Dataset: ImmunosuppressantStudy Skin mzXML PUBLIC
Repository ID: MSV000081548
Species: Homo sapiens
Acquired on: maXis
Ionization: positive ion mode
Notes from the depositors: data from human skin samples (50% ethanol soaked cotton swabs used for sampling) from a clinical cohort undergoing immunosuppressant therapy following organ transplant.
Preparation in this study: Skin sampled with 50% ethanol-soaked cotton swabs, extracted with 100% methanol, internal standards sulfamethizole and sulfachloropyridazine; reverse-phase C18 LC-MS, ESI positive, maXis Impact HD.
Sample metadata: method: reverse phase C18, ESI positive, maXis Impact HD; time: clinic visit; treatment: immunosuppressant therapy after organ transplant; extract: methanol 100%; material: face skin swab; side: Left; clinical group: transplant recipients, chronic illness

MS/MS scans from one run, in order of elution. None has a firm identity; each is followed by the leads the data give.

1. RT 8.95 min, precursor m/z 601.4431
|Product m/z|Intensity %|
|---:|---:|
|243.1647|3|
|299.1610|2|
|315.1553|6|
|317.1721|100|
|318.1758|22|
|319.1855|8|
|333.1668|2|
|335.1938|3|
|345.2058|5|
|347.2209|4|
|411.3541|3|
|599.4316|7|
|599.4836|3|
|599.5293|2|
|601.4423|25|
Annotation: Ion formula probably C37H61O6+. This scan alone may not settle the call.

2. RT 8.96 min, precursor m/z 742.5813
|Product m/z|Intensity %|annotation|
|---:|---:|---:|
|125.1331|7|C9H17+|
|127.0720|8||
|129.0687|7||
|151.1113|8|C10H15O+|
|177.1153|7||
|191.1777|9||
|225.1123|8|C12H17O4+|
|233.2268|13|C17H29+|
|250.2500|8||
|262.2525|100|C18H32N+|
|263.2565|22||
|280.2648|12|C18H34NO+|
|300.2886|7|C18H38NO2+|
|311.2947|22|C20H39O2+|
|317.1689|9||
|347.1935|7||
|429.2713|8||
|485.2863|20||
|486.2926|9||
|487.2995|7||
|539.4291|7|C32H59O6+|
|544.5083|15|C36H66NO2+ (loss of C6H14O7)|
|546.5259|8|C36H68NO2+ (loss of C6H12O7)|
|559.4262|8||
|562.5145|11|C40H66O+•|
|724.5654|7||
|739.5104|9||
|740.5121|7||
Annotation: Likely the lipid HexCer 36:2;O3 (C42H79NO9, [M+H]+). Confidence 0.80.

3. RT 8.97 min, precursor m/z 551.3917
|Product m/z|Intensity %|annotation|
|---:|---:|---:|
|197.0046|4|C6H6NaO6+|
|215.0165|97|C6H8NaO7+|
|216.0198|7||
|217.0205|2||
|237.1452|4|C12H22NaO3+|
|263.1259|2||
|281.1365|3||
|327.1420|100|C14H24NaO7+|
|328.1440|16||
|329.1450|4||
|393.2679|4||
|439.2666|59|C22H40NaO7+ (loss of C8H16)|
|440.2714|16||
|441.2715|2||
|549.4113|6||
|551.3920|33|C30H56NaO7+ precursor|
Annotation: Ion C30H56NaO7+, likely [M+Na]+ of C30H56O7; structure open. Confidence 0.84.
Ranked candidates for C30H56O7 [M+Na]+: tris(2-ethylhexyl) 2-hydroxypropane-1,2,3-tricarboxylate, CCCCC(CC)COC(=O)CC(O)(CC(=O)OCC(CC)CCCC)C(=O)OCC(CC)CCCC 0.10 | trioctan-3-yl 2-hydroxypropane-1,2,3-tricarboxylate, CCCCCC(CC)OC(=O)CC(O)(CC(=O)OC(CC)CCCCC)C(=O)OC(CC)CCCCC 0.07 | CC(C)(C)CC(C)(C)OC(=O)CC(O)(CC(=O)OC(C)(C)CC(C)(C)C)C(=O)OC(C)(C)CC(C)(C)C 0.06 | trioctan-4-yl 2-hydroxypropane-1,2,3-tricarboxylate, CCCCC(CCC)OC(=O)CC(O)(CC(=O)OC(CCC)CCCC)C(=O)OC(CCC)CCCC 0.05 | trioctan-2-yl 2-hydroxypropane-1,2,3-tricarboxylate, CCCCCCC(C)OC(=O)CC(O)(CC(=O)OC(C)CCCCCC)C(=O)OC(C)CCCCCC 0.04 | other 0.68

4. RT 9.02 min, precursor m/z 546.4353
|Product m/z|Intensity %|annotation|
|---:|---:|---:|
|129.0174|100|C5H5O4+|
|130.0173|9||
|137.0201|9||
|139.0015|34||
|140.0081|9||
|146.9880|9||
|147.0294|97|C5H7O5+|
|148.0313|21||
|157.0129|81|C6H5O5+|
|167.1049|9||
|175.0231|83|C6H7O6+|
|187.1497|12||
|193.0331|27|C6H9O7+|
|194.0364|9||
|215.0159|13||
|233.1116|19||
|234.1019|11||
|261.1453|96||
|262.1502|29||
|263.1573|23||
|279.1555|11||
|291.1916|30||
|298.3456|20|C20H44N+|
|327.1380|11||
|397.1885|9||
|543.4003|12||
|544.4077|9||
|544.4497|10||
Annotation: Ion formula probably C30H60NO7+. Another ion of the same compound would help confirm this. Confidence 0.81.

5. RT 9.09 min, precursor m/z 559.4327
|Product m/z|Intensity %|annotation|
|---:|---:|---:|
|93.0724|5||
|107.0830|4||
|133.1006|6||
|137.1326|5|C10H17+|
|139.1096|6|C7H16NaO+|
|149.0965|11|C10H13O+|
|151.1113|5|C10H15O+|
|165.0927|6||
|175.0882|4||
|175.1112|8|C12H15O+|
|175.1488|6|C13H19+|
|179.1458|4||
|189.1355|4||
|193.1224|23|C12H17O2+|
|194.1259|10||
|209.1207|4||
|233.1161|6||
|261.1464|4||
|273.1410|9||
|275.1619|100|C15H24NaO3+|
|275.2628|4||
|276.1646|13||
|277.1672|5||
|387.1636|4||
|401.2030|4||
|499.3967|4||
|557.4152|9||
|559.4266|12||
Annotation: Ion formula probably C33H60NaO5+. This scan alone may not settle the call. Confidence 0.76.

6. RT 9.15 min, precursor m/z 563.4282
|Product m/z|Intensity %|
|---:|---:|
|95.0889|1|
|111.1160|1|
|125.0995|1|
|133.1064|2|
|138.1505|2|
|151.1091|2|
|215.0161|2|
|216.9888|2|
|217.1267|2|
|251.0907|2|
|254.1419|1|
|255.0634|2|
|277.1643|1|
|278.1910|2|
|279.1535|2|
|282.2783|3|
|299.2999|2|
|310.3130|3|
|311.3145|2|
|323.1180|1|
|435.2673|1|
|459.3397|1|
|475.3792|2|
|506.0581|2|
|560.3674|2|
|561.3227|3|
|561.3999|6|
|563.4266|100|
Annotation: By mass alone: 111.1160 C8H15+.

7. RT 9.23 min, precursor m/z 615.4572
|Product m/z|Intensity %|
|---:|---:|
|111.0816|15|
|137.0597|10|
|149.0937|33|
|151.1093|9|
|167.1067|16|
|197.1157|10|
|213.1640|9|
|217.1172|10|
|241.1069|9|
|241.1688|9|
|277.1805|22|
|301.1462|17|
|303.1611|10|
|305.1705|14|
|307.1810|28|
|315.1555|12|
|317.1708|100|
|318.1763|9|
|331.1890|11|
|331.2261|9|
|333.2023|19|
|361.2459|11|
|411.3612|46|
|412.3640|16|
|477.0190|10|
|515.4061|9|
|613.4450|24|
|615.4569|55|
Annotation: Unknown.

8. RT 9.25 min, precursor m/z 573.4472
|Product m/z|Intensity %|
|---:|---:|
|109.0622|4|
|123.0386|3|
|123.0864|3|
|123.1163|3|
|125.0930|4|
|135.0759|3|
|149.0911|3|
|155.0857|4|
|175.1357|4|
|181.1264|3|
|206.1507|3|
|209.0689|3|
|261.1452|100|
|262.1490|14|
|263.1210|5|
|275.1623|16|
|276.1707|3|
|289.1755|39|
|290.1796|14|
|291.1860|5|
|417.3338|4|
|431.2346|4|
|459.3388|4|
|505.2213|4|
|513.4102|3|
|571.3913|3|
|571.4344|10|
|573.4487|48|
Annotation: Ion formula probably C36H61O5+. This scan alone may not settle the call. Much of the strong signal is not assigned to this ion.

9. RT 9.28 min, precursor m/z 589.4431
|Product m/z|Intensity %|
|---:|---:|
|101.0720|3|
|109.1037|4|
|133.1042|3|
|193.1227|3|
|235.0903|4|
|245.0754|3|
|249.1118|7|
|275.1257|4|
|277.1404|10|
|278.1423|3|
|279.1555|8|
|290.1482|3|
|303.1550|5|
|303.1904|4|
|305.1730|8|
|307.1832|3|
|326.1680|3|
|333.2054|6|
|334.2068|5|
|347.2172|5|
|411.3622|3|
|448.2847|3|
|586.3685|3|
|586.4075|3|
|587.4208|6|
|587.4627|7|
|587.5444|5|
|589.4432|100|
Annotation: Ion formula probably C36H61O6+. This scan alone may not settle the call.

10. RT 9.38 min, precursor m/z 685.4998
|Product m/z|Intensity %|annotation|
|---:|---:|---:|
|119.0861|2||
|399.2162|3||
|401.2294|100|C22H34NaO5+|
|402.2327|28||
|403.2389|4||
|682.5690|4||
|683.4819|4||
|685.4998|48|C40H70NaO7+ precursor|
Annotation: Ion formula probably C40H70NaO7+. Confidence 0.64.

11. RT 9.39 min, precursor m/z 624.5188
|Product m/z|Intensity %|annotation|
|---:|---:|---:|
|83.0485|16|C5H7O+|
|111.0796|16|C7H11O+|
|125.0964|34|C8H13O+|
|133.0985|25||
|139.0757|15|C8H11O2+|
|139.1104|16||
|147.1133|14||
|149.0954|16|C10H13O+|
|151.1113|24|C10H15O+|
|153.0897|53||
|167.1071|90|C10H15O2+|
|177.0897|28||
|183.1012|59|C10H15O3+|
|195.1005|100|C11H15O3+|
|196.1035|19||
|199.1483|16|C15H19+|
|213.1116|26|C11H17O4+|
|217.1569|14||
|235.1688|16|C15H23O2+|
|259.1694|17|C17H23O2+|
|277.1790|40|C17H25O3+|
|278.1821|16||
|295.1919|20|C17H27O4+|
|315.1535|26||
|317.1749|21|C19H25O4+|
|343.1885|19||
|540.0050|23||
|622.0264|57||
Annotation: Ion formula probably C37H70NO6+. Confidence 0.52.

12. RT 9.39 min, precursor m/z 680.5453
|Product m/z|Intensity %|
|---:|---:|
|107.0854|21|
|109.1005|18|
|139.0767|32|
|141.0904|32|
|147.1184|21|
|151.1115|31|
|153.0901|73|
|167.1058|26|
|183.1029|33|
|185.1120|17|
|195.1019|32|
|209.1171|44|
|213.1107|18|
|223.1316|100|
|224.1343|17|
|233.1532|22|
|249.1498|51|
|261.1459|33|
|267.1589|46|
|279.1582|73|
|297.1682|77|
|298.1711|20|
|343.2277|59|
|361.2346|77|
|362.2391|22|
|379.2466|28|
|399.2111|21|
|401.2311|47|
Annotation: By mass alone: 109.1005 C8H13+, 107.0854 C8H11+.

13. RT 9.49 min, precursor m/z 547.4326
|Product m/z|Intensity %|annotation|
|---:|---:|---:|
|263.1613|100|C14H24NaO3+|
|264.1646|17||
|281.1716|2||
|299.3482|2||
|547.4340|27|C32H60NaO5+ precursor|
Annotation: Ion formula probably C32H60NaO5+. Confidence 0.67.

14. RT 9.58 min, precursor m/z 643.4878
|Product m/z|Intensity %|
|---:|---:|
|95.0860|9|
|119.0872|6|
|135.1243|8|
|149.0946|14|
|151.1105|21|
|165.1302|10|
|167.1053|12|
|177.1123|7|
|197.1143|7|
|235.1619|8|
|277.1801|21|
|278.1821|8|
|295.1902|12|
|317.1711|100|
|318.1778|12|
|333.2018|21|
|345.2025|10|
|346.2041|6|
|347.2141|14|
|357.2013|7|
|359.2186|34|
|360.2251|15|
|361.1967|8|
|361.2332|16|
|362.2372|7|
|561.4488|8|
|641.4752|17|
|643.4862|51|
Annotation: By mass alone: 95.0860 C7H11+.

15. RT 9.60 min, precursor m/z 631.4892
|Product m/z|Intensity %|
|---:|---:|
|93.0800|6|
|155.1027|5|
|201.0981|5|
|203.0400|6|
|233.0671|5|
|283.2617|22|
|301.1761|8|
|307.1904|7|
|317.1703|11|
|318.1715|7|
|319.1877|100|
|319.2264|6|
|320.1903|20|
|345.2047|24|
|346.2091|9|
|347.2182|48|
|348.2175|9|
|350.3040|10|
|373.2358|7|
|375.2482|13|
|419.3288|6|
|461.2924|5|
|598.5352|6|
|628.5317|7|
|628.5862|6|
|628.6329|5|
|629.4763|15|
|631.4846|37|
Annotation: Formula candidates: C34H67N2O8+, score 0.24.

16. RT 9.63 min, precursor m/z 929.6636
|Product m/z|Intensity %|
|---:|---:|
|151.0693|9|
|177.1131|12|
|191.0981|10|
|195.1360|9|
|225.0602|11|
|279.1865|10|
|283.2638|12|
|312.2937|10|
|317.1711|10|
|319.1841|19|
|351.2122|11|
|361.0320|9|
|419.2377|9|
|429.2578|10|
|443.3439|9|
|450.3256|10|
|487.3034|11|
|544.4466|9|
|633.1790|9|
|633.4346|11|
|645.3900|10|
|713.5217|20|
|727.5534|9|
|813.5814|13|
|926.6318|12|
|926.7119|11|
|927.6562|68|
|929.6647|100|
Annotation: Ion formula probably C50H98KO12+. Another ion of the same compound would help confirm this.

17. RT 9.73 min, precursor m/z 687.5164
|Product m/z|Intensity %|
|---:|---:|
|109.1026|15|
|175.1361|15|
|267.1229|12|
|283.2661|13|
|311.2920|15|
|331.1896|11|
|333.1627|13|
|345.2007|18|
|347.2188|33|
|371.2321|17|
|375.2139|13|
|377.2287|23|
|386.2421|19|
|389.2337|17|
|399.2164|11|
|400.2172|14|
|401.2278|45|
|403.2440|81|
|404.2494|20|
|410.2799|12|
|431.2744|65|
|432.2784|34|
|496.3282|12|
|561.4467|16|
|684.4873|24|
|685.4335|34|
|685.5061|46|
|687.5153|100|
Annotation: Ion formula probably C42H71O7+. This scan alone may not settle the call.

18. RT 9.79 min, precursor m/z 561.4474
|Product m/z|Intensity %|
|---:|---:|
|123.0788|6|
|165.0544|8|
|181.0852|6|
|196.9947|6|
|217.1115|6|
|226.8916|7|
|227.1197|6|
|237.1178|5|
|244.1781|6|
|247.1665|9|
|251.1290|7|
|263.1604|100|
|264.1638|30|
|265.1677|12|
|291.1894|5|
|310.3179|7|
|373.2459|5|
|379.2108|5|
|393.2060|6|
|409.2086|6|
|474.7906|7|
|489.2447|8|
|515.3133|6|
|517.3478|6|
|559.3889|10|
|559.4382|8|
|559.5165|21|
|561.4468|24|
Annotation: Ion formula probably C35H61O5+. This scan alone may not settle the call. Much of the strong signal is not assigned to this ion.

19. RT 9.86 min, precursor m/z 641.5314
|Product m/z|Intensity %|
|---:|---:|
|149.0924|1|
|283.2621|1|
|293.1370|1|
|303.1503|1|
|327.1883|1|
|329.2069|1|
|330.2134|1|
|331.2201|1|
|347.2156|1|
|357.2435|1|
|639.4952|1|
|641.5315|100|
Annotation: Ion formula probably C38H73O7+. This scan alone may not settle the call.
